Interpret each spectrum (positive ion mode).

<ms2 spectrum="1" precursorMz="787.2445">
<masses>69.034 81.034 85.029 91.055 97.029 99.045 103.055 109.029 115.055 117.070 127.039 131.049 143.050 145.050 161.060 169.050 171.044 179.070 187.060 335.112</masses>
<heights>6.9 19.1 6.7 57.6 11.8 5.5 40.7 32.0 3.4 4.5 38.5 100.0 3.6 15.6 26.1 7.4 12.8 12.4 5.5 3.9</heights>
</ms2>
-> Fragments with one fitting formula: 169.050 C8H9O4+, 145.050 C6H9O4+, 127.039 C6H7O3+, 109.029 C6H5O2+, 103.055 C8H7+, 99.045 C5H7O2+, 97.029 C5H5O2+, 91.055 C7H7+, 85.029 C4H5O2+. Often a marker: 91.055 (benzyl or tropylium); isomers are possible. Collision energy 27.5.

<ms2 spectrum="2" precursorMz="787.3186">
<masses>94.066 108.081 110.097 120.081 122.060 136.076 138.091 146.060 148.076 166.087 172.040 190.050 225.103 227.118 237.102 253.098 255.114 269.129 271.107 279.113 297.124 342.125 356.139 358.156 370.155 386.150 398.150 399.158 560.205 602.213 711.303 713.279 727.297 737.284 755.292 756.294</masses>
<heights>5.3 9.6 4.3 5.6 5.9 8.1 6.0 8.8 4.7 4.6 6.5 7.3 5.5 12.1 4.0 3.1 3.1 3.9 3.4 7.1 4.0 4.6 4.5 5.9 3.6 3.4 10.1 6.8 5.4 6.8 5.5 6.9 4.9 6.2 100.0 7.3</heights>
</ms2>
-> Neutral losses: CH4O to 755.292. Fragments with one fitting formula: 138.091 C8H12NO+, 136.076 C8H10NO+, 122.060 C7H8NO+, 120.081 C8H10N+, 108.081 C7H10N+, 94.066 C6H8N+. Collision energy 27.5.

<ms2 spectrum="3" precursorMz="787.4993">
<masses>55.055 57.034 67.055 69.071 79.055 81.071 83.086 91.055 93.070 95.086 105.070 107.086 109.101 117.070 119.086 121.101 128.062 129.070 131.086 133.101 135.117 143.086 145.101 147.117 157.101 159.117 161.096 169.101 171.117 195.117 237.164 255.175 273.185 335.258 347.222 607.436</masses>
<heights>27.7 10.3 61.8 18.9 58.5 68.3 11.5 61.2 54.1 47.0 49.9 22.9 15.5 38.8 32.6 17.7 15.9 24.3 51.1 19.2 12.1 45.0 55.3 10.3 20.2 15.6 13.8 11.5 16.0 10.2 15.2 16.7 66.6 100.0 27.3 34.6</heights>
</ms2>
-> Neutral losses: C6H12O6 to 607.436. Fragments with one fitting formula: 169.101 C13H13+, 159.117 C12H15+, 157.101 C12H13+, 147.117 C11H15+, 145.101 C11H13+, 143.086 C11H11+, 135.117 C10H15+, 133.101 C10H13+, 131.086 C10H11+, 129.070 C10H9+, 121.101 C9H13+, 119.086 C9H11+, 117.070 C9H9+, 109.101 C8H13+, 107.086 C8H11+, 105.070 C8H9+, 95.086 C7H11+, 93.070 C7H9+, 91.055 C7H7+, 81.071 C6H9+. Often a marker: 91.055 (benzyl or tropylium); isomers are possible. Collision energy 27.5.

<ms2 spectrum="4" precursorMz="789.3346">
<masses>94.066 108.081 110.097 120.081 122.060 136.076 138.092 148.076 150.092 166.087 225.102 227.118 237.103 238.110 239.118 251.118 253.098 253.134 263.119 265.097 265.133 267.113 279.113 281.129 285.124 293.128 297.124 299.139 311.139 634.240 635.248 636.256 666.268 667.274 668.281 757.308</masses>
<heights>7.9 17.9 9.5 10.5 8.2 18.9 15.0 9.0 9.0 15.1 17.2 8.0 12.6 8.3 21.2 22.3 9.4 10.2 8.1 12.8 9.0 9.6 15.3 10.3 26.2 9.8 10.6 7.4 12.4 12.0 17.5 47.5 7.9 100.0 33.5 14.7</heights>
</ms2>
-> C41H49N4O12+; most likely C41H48N4O12 as [M+H]+. No structure assigned. Collision energy 27.5.
Fragment ions: 757.308 = C40H45N4O11+ loss of CH4O; 667.274 = C34H41N3O11+•; 666.268 = C34H40N3O11+ loss of C7H9NO; 636.256 = C33H38N3O10+ loss of C8H11NO2; 635.248 = C33H37N3O10+•; 634.240 = C33H36N3O10+ loss of C8H13NO2; 311.139 = C18H19N2O3+; 299.139 = C17H19N2O3+; 297.124 = C17H17N2O3+; 293.128 = C18H17N2O2+; 285.124 = C16H17N2O3+; 281.129 = C17H17N2O2+; 279.113 = C17H15N2O2+; 267.113 = C16H15N2O2+; 265.133 = C17H17N2O+; 265.097 = C16H13N2O2+; 263.119 = C17H15N2O+; 253.134 = C16H17N2O+; 253.098 = C15H13N2O2+; 251.118 = C16H15N2O+; 239.118 = C15H15N2O+; 237.103 = C15H13N2O+; 227.118 = C14H15N2O+; 225.102 = C14H13N2O+; 166.087 = C9H12NO2+; 150.092 = C9H12NO+; 148.076 = C9H10NO+; 138.092 = C8H12NO+; 136.076 = C8H10NO+; 122.060 = C7H8NO+; 120.081 = C8H10N+; 110.097 = C7H12N+; 108.081 = C7H10N+; 94.066 = C6H8N+

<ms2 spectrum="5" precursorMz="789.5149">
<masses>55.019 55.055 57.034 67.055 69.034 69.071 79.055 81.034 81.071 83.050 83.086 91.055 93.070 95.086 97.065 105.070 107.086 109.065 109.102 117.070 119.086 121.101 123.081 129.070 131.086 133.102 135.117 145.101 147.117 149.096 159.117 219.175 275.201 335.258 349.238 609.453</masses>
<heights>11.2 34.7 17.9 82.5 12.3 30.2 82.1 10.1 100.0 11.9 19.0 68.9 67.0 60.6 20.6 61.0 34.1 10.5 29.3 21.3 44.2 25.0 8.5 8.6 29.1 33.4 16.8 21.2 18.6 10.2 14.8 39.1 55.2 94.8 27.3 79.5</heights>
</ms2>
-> Neutral losses: C6H12O6 to 609.453. Fragments with one fitting formula: 159.117 C12H15+, 149.096 C10H13O+, 147.117 C11H15+, 145.101 C11H13+, 135.117 C10H15+, 133.102 C10H13+, 131.086 C10H11+, 129.070 C10H9+, 123.081 C8H11O+, 121.101 C9H13+, 119.086 C9H11+, 117.070 C9H9+, 109.102 C8H13+, 109.065 C7H9O+, 107.086 C8H11+, 105.070 C8H9+, 97.065 C6H9O+, 95.086 C7H11+, 93.070 C7H9+, 91.055 C7H7+, 83.086 C6H11+, 83.050 C5H7O+, 81.071 C6H9+, 81.034 C5H5O+. Often a marker: 91.055 (benzyl or tropylium); isomers are possible. Collision energy 27.5.

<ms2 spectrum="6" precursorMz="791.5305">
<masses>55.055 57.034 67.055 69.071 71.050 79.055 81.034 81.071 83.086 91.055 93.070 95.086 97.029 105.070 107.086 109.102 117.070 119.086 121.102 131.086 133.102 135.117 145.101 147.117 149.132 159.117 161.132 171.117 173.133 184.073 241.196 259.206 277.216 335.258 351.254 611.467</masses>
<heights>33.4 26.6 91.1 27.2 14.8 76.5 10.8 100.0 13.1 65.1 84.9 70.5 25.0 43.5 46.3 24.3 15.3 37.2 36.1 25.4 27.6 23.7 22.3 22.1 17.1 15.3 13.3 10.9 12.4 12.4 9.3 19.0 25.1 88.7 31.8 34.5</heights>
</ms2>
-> Best ion formula, uncertain: C45H75O11+. Collision energy 27.5.
Fragment ions: 611.467 = C39H63O5+ loss of C6H12O6; 351.254 = C21H35O4+; 335.258 = C21H35O3+; 277.216 = C18H29O2+; 259.206 = C18H27O+; 241.196 = C18H25+; 184.073 = C9H12O4+•; 173.133 = C13H17+; 171.117 = C13H15+; 161.132 = C12H17+; 159.117 = C12H15+; 149.132 = C11H17+; 147.117 = C11H15+; 145.101 = C11H13+; 135.117 = C10H15+; 133.102 = C10H13+; 131.086 = C10H11+; 121.102 = C9H13+; 119.086 = C9H11+; 117.070 = C9H9+; 109.102 = C8H13+; 107.086 = C8H11+; 105.070 = C8H9+; 97.029 = C5H5O2+; 95.086 = C7H11+; 93.070 = C7H9+; 91.055 = C7H7+; 83.086 = C6H11+; 81.071 = C6H9+; 81.034 = C5H5O+; 79.055 = C6H7+; 71.050 = C4H7O+; 69.071 = C5H9+; 67.055 = C5H7+; 57.034 = C3H5O+; 55.055 = C4H7+

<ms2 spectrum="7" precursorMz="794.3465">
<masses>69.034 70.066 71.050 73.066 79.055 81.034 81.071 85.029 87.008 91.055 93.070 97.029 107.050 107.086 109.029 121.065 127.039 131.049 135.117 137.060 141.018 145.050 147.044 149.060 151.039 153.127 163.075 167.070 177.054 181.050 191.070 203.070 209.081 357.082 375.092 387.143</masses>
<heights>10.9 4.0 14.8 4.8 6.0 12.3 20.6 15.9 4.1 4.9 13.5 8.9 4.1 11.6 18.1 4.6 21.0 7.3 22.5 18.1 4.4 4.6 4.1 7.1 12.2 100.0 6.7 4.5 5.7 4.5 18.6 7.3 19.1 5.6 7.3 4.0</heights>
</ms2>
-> Fragments with one fitting formula: 153.127 C10H17O+, 135.117 C10H15+, 127.039 C6H7O3+, 109.029 C6H5O2+, 107.086 C8H11+, 97.029 C5H5O2+, 93.070 C7H9+, 85.029 C4H5O2+, 81.071 C6H9+, 81.034 C5H5O+, 79.055 C6H7+. Collision energy 27.5.

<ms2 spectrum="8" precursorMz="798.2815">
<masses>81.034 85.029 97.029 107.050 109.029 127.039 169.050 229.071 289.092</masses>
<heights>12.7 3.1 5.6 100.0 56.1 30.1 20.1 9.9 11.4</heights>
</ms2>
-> Tentatively CC(=O)OCC1OC(OC(CC(=O)O)(Cc2ccccc2)C(=O)OCc2ccc(OC3OC(CO)C(O)C(O)C3O)cc2)C(OC(C)=O)C(OC(C)=O)C1O or a related isomer (C36H44O19, [M+NH4]+). Collision energy 27.5.
Fragment ions: 289.092 = C12H17O8+; 229.071 = C10H13O6+; 169.050 = C8H9O4+; 127.039 = C6H7O3+; 109.029 = C6H5O2+; 107.050 = C7H7O+; 97.029 = C5H5O2+; 81.034 = C5H5O+

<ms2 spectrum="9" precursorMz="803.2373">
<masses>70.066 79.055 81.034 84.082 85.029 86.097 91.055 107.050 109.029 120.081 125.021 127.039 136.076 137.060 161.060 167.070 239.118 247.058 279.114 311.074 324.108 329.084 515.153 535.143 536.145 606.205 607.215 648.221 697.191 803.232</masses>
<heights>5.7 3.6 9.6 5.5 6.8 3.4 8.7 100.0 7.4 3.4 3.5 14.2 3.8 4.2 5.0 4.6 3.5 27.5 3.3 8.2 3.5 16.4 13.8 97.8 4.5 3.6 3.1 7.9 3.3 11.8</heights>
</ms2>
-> Best ion formula, uncertain: C36H44NaO19+. Collision energy 27.5.
Candidates for C36H44O19 [M+Na]+, with the chance of each: CC(=O)OCC1OC(OC(CC(=O)O)(Cc2ccccc2)C(=O)OCc2ccc(OC3OC(CO)C(O)C(O)C3O)cc2)C(OC(C)=O)C(O)C1OC(C)=O 0.04; CC(=O)OCC1OC(OC(CC(=O)OCc2ccc(OC3OC(CO)C(O)C(O)C3O)cc2)(Cc2ccccc2)C(=O)O)C(OC(C)=O)C(OC(C)=O)C1O 0.03; CC(=O)OCC1OC(OC(CC(=O)O)(Cc2ccccc2)C(=O)OCc2ccc(OC3OC(CO)C(O)C(O)C3O)cc2)C(OC(C)=O)C(OC(C)=O)C1O 0.03; other 0.90
Fragment ions: 803.232 = C36H44NaO19+ (precursor); 535.143 = C23H28NaO13+; 515.153 = C24H28NaO11+; 329.084 = C12H18NaO9+; 311.074 = C12H16NaO8+; 247.058 = C11H12NaO5+; 167.070 = C9H11O3+; 161.060 = C10H9O2+; 137.060 = C8H9O2+; 127.039 = C6H7O3+; 109.029 = C6H5O2+; 107.050 = C7H7O+; 91.055 = C7H7+; 85.029 = C4H5O2+; 81.034 = C5H5O+

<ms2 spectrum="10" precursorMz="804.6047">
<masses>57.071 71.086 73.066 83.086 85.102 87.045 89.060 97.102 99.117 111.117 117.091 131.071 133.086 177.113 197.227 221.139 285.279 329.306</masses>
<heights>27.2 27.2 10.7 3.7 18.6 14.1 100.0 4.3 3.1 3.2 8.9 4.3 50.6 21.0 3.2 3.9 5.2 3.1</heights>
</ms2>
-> Tentatively CCCCCCCCCCCCCCOCCOCCOCCOCCOCCOCCOCCOCCOCCOCCOCCOCCOCCO or a related isomer (C40H82O14, [M+NH4]+). Class: Organooxygen compounds. Collision energy 27.5.
Candidates for C40H82O14 [M+NH4]+, with the chance of each: CCCCCCCCCCCCCCOCCOCCOCCOCCOCCOCCOCCOCCOCCOCCOCCOCCOCCO 0.52; other 0.48
Fragment ions: 177.113 = C8H17O4+; 133.086 = C6H13O3+; 131.071 = C6H11O3+; 117.091 = C6H13O2+; 97.102 = C7H13+; 89.060 = C4H9O2+; 87.045 = C4H7O2+; 85.102 = C6H13+; 73.066 = C4H9O+; 71.086 = C5H11+; 57.071 = C4H9+

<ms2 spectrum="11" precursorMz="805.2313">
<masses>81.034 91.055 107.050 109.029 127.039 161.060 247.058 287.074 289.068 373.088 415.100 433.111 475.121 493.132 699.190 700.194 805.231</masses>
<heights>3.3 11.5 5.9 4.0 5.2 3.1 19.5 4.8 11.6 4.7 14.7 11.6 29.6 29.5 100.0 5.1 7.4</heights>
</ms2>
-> Fragments with one fitting formula: 127.039 C6H7O3+, 107.050 C7H7O+, 91.055 C7H7+. Collision energy 27.5.

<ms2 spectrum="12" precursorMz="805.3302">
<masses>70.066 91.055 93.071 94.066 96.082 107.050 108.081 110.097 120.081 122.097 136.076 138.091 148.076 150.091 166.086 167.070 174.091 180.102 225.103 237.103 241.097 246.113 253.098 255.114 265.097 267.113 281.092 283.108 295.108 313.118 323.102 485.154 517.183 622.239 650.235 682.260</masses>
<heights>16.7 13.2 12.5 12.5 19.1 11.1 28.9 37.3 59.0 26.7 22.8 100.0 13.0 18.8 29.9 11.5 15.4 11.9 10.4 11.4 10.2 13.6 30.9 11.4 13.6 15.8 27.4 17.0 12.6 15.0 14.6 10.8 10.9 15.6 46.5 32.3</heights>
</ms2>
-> Fragments with one fitting formula: 138.091 C8H12NO+, 136.076 C8H10NO+, 122.097 C8H12N+, 120.081 C8H10N+, 110.097 C7H12N+, 108.081 C7H10N+, 107.050 C7H7O+, 96.082 C6H10N+, 94.066 C6H8N+, 93.071 C7H9+, 91.055 C7H7+. Often a marker: 136.076 (tyrosine immonium), 120.081 (phenylalanine immonium); isomers are possible. Collision energy 27.5.

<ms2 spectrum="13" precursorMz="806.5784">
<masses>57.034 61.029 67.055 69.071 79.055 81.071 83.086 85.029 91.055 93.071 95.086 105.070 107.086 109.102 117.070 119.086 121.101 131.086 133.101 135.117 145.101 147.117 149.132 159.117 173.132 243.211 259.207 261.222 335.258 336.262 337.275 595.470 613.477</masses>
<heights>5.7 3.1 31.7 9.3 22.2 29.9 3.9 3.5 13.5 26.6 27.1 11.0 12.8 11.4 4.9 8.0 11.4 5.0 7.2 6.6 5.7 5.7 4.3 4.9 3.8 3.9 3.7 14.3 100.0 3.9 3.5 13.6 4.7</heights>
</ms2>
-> Fragments with one fitting formula: 147.117 C11H15+, 145.101 C11H13+, 135.117 C10H15+, 133.101 C10H13+, 121.101 C9H13+, 119.086 C9H11+, 109.102 C8H13+, 107.086 C8H11+, 105.070 C8H9+, 95.086 C7H11+, 93.071 C7H9+, 91.055 C7H7+. Collision energy 27.5.

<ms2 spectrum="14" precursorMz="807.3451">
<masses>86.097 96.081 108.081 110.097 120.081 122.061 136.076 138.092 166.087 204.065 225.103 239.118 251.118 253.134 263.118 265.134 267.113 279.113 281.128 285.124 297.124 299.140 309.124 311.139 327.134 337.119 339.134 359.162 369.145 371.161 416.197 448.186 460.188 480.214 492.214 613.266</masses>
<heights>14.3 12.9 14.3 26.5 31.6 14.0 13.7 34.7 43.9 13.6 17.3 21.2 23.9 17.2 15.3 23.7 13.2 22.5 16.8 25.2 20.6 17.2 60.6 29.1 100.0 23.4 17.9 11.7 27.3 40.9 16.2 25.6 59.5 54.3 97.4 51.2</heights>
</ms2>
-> Tentatively C=CC1=C(C)C(Cc2[nH]c(C3c4[nH]c(Cc5[nH]c(C=O)c(C)c5CCOC5OC(CO)C(O)C(O)C5O)c(C)c4C(=O)C3C(=O)OC)c(CCC(=O)O)c2C)NC1=O or a related isomer (C41H50N4O13, [M+H]+). Class: Tetrapyrroles and derivatives. Collision energy 27.5.
Candidates for C41H50N4O13 [M+H]+, with the chance of each: C=CC1=C(C)C(Cc2[nH]c(C3c4[nH]c(Cc5[nH]c(C=O)c(C)c5CCOC5OC(CO)C(O)C(O)C5O)c(C)c4C(=O)C3C(=O)OC)c(CCC(=O)O)c2C)NC1=O 0.54; other 0.46
Fragment ions: 492.214 = C27H30N3O6+; 480.214 = C26H30N3O6+; 460.188 = C26H26N3O5+; 448.186 = C22H28N2O8+•; 416.197 = C25H26N3O3+; 371.161 = C20H23N2O5+; 369.145 = C20H21N2O5+; 359.162 = C19H23N2O5+; 339.134 = C19H19N2O4+; 337.119 = C19H17N2O4+; 327.134 = C18H19N2O4+; 311.139 = C18H19N2O3+; 309.124 = C18H17N2O3+; 299.140 = C17H19N2O3+; 297.124 = C17H17N2O3+; 285.124 = C16H17N2O3+; 279.113 = C17H15N2O2+; 267.113 = C16H15N2O2+; 265.134 = C17H17N2O+; 263.118 = C17H15N2O+; 253.134 = C16H17N2O+; 251.118 = C16H15N2O+; 239.118 = C15H15N2O+; 225.103 = C14H13N2O+; 204.065 = C11H10NO3+; 166.087 = C9H12NO2+; 138.092 = C8H12NO+; 136.076 = C8H10NO+; 122.061 = C7H8NO+; 120.081 = C8H10N+; 110.097 = C7H12N+; 108.081 = C7H10N+; 96.081 = C6H10N+; 86.097 = C5H12N+

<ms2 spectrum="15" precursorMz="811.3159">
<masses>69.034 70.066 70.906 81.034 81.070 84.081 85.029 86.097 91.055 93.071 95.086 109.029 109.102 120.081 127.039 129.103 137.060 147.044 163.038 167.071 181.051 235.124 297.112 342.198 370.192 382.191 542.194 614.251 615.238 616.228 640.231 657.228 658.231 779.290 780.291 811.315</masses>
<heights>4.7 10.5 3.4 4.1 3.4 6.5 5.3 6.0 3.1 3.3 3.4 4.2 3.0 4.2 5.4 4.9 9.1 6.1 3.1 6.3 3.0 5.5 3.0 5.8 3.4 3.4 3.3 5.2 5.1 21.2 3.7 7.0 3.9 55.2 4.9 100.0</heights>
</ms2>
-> Neutral losses: CH4O to 779.290. Fragments with one fitting formula: 129.103 C6H13N2O+, 127.039 C6H7O3+, 120.081 C8H10N+, 109.102 C8H13+, 109.029 C6H5O2+, 95.086 C7H11+, 93.071 C7H9+, 91.055 C7H7+, 86.097 C5H12N+, 85.029 C4H5O2+, 84.081 C5H10N+, 81.070 C6H9+, 81.034 C5H5O+. Collision energy 27.5.

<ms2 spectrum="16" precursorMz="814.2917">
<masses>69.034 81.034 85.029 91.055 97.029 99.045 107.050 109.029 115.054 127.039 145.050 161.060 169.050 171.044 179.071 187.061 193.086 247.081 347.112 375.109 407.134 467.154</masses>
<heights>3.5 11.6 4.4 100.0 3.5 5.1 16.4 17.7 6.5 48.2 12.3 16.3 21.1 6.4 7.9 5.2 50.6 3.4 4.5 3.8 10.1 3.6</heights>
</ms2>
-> Best ion formula, uncertain: C40H48NO17+. Collision energy 27.5.
Fragment ions: 407.134 = C20H23O9+; 193.086 = C11H13O3+; 187.061 = C8H11O5+; 179.071 = C10H11O3+; 171.044 = C11H7O2+; 169.050 = C8H9O4+; 161.060 = C10H9O2+; 145.050 = C6H9O4+; 127.039 = C6H7O3+; 115.054 = C9H7+; 109.029 = C6H5O2+; 107.050 = C7H7O+; 99.045 = C5H7O2+; 91.055 = C7H7+; 85.029 = C4H5O2+; 81.034 = C5H5O+

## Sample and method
Species named by the depositors: Arundina graminifolia
Acquired on: Q Exactive
Data set: Reference metabolome of Arundina graminifolia, several tissues, redundant spectra removed
